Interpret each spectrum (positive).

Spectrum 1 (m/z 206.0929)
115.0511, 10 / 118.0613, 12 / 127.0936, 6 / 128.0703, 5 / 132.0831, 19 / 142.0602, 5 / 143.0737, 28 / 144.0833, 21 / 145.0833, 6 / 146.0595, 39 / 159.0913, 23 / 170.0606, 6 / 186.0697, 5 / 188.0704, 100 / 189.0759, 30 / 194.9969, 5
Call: Best ion formula, uncertain: C10H12N3O2+. Much of the strong signal is not assigned to this ion. Observed at 1.4 min.

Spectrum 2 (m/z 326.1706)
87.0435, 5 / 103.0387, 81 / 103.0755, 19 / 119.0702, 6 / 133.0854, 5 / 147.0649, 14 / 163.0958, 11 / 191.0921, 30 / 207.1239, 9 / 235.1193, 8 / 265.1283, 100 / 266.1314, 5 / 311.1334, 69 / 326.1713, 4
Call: Fragments with one fitting formula: 119.0702 C5H11O3+, 103.0755 C5H11O2+, 103.0387 C4H7O3+. Observed at 2.2 min.

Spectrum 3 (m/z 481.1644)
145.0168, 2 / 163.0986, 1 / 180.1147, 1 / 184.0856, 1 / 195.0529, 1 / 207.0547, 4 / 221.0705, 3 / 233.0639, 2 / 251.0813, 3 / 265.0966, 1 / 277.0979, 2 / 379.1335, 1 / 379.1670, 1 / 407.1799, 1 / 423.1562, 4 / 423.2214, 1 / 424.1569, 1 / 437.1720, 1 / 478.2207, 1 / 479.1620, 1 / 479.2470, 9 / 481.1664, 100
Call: No confident match or formula. Observed at 2.7 min.

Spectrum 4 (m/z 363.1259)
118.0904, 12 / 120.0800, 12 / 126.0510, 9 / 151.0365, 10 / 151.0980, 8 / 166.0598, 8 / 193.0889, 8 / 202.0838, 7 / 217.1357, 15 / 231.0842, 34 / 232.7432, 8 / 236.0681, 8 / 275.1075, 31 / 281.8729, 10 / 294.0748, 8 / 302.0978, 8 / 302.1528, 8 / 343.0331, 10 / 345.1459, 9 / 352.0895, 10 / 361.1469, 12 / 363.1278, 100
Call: Precursor loses C5H8O4 to 231.0842. Fragments with one fitting formula: 151.0980 C7H11N4+. Observed at 2.3 min.

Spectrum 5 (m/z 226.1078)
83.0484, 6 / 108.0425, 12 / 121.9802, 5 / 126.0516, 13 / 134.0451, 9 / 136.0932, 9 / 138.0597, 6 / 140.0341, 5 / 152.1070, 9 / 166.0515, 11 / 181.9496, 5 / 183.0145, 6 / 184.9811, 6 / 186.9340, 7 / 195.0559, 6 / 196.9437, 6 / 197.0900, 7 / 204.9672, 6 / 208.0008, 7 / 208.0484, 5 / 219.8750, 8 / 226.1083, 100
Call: Best ion formula, uncertain: C11H16NO4+. Observed at 0.5 min.

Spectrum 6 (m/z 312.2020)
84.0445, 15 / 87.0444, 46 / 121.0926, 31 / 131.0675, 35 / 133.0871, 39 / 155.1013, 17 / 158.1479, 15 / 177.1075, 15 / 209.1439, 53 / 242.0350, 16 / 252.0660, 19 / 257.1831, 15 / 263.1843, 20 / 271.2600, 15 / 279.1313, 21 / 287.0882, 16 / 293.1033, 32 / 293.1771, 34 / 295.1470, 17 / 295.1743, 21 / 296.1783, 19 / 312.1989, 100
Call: Ion formula C13H30NO7+; adduct and structure open. This scan alone may not settle the call. Observed at 2.6 min.

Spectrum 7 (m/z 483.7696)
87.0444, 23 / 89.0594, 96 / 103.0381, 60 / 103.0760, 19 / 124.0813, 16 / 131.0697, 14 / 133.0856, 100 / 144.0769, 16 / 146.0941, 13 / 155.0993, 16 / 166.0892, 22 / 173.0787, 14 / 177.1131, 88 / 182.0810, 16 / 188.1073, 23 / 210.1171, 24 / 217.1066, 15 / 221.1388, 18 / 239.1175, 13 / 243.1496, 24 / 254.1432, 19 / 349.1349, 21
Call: Fragments with one fitting formula: 144.0769 C5H10N3O2+, 133.0856 C6H13O3+, 89.0594 C4H9O2+, 87.0444 C4H7O2+. Observed at 3.4 min.

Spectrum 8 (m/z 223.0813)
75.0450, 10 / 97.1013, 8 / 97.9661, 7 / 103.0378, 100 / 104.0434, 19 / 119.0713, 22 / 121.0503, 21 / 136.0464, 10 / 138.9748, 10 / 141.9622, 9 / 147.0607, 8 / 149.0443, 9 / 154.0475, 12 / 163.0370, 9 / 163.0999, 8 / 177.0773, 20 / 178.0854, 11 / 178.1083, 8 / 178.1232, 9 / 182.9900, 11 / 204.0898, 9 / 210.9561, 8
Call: Best ion formula, uncertain: C8H15O7+. Observed at 0.8 min.

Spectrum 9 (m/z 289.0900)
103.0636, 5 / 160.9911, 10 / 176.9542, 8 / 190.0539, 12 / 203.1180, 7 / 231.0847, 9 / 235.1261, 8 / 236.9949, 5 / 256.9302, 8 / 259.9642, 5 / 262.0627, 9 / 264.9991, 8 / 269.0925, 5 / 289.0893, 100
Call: Best ion formula, uncertain: C10H18NaO8+. This ion alone may not settle the call. Observed at 1.7 min.

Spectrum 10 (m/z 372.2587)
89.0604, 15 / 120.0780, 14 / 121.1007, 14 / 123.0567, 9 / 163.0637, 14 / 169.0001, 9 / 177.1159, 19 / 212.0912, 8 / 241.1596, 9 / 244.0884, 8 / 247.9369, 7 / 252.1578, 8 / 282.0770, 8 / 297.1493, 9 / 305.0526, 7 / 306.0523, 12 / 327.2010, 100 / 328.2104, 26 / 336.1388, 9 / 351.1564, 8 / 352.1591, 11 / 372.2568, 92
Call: Precursor loses C2H7N to 327.2010. Fragments with one fitting formula: 121.1007 C9H13+. Observed at 2.3 min.

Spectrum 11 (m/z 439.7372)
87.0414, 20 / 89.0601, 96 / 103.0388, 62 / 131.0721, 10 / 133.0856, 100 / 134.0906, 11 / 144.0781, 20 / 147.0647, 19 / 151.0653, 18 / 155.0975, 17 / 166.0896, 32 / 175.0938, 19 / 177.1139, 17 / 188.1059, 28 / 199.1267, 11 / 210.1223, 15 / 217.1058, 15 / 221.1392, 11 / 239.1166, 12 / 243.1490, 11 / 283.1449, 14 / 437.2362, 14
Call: Fragments with one fitting formula: 133.0856 C6H13O3+, 103.0388 C4H7O3+, 89.0601 C4H9O2+. Observed at 3.3 min.

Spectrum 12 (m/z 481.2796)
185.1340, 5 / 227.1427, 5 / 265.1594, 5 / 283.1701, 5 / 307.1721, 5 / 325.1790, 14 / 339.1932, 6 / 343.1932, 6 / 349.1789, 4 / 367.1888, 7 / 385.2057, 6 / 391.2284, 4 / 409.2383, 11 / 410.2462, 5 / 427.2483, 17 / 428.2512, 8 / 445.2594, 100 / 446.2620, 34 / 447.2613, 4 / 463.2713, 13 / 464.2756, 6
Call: Best ion formula, uncertain: C26H41O8+. (p = 0.64). Observed at 3.6 min.
Peak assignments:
- 227.1427 C16H19O+
- 349.1789 C23H25O3+
- 391.2284 C26H31O3+
- 409.2383 C26H33O4+
- 427.2483 C26H35O5+
- 445.2594 C26H37O6+

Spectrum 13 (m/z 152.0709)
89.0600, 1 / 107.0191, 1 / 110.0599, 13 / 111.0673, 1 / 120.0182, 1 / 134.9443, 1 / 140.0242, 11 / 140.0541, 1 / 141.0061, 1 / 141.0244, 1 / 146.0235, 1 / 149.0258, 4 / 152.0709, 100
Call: [M+H]+ of C8H9NO2; a weak lead is Acetaminophen, CC(=O)Nc1ccc(O)cc1 or something close to it. Observed at 0.9 min.

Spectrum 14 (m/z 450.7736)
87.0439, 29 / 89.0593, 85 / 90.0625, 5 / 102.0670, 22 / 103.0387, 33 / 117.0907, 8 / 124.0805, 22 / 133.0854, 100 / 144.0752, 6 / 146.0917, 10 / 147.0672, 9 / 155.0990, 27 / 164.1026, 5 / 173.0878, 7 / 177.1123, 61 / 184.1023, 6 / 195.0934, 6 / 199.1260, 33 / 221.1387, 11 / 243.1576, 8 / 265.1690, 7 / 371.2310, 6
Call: Fragments with one fitting formula: 117.0907 C6H13O2+, 103.0387 C4H7O3+, 89.0593 C4H9O2+, 87.0439 C4H7O2+. Observed at 3.4 min.

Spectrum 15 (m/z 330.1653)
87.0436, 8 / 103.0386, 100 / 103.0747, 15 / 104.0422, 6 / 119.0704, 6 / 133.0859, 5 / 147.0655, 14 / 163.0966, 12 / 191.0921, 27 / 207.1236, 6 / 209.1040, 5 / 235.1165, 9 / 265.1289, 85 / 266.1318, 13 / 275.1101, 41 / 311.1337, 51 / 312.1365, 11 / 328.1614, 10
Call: Fragments with one fitting formula: 163.0966 C7H15O4+, 147.0655 C6H11O4+, 119.0704 C5H11O3+, 103.0386 C4H7O3+, 87.0436 C4H7O2+. Observed at 2.2 min.

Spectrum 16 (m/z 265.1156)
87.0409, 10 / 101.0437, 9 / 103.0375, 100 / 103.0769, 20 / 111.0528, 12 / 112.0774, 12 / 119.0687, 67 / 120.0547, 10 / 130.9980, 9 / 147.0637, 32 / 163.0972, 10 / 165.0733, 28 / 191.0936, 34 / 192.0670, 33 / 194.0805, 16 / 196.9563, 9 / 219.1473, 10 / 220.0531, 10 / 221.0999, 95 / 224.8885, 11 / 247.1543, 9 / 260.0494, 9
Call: Best ion formula, uncertain: C11H18N2NaO4+. This ion alone may not settle the call. Observed at 1.9 min.

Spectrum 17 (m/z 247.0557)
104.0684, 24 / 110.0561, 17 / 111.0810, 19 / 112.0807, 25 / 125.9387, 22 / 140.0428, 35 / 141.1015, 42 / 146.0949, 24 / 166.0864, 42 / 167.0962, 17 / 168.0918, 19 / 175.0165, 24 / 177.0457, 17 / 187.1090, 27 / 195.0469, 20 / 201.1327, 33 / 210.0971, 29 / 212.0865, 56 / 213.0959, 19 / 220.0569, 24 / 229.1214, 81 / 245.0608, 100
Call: No confident match or formula. Observed at 0.8 min.

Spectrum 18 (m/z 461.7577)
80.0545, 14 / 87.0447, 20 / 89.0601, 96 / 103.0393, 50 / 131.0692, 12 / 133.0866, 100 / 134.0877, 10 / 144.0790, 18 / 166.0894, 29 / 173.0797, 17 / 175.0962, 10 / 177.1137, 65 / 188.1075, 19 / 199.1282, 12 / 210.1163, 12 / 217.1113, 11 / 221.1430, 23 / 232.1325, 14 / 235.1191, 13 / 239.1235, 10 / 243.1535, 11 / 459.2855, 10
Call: Fragments with one fitting formula: 103.0393 C4H7O3+, 89.0601 C4H9O2+, 87.0447 C4H7O2+. Observed at 3.4 min.

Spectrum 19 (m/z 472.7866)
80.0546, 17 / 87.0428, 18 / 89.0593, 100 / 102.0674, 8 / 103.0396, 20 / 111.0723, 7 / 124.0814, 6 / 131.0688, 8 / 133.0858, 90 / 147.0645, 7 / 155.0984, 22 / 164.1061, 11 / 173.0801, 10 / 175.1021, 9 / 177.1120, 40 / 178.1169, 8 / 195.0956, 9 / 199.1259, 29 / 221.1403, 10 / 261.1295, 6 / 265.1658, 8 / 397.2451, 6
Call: Fragments with one fitting formula: 133.0858 C6H13O3+, 103.0396 C4H7O3+, 89.0593 C4H9O2+. Observed at 3.4 min.

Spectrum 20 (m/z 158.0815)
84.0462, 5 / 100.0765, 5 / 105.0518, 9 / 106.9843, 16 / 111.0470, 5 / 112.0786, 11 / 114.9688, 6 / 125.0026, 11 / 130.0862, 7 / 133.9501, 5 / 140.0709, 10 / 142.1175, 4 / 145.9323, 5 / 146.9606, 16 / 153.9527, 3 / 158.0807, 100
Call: Best ion formula, uncertain: C7H12NO3+. Observed at 0.7 min.

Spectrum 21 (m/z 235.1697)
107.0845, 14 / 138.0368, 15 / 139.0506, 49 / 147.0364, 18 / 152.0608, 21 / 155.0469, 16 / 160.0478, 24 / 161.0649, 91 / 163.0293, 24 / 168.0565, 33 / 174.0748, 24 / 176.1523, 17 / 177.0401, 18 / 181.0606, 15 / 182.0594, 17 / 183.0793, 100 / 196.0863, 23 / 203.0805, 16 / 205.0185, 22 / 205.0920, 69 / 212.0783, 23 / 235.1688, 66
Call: Best ion formula, uncertain: C15H23O2+. This scan alone may not settle the call. Observed at 2.6 min.

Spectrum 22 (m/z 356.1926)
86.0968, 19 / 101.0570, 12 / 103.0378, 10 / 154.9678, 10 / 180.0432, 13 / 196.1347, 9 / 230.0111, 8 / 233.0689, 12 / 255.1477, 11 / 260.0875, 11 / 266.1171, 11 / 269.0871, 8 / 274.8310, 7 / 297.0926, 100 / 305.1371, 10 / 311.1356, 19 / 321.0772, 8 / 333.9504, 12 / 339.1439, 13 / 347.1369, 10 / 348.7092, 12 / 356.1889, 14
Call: Precursor loses C2H7N to 311.1356. Fragments with one fitting formula: 86.0968 C5H12N+. Observed at 2.2 min.

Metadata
Species: Homo sapiens
Mass spectrometer: maXis
Study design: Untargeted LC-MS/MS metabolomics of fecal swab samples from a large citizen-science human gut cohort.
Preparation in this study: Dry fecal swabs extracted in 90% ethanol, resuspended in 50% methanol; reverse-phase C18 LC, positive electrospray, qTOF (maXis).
Material: feces
Extract: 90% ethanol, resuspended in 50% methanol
Clinical group: healthy
Data set: AmericanGut3K dataset
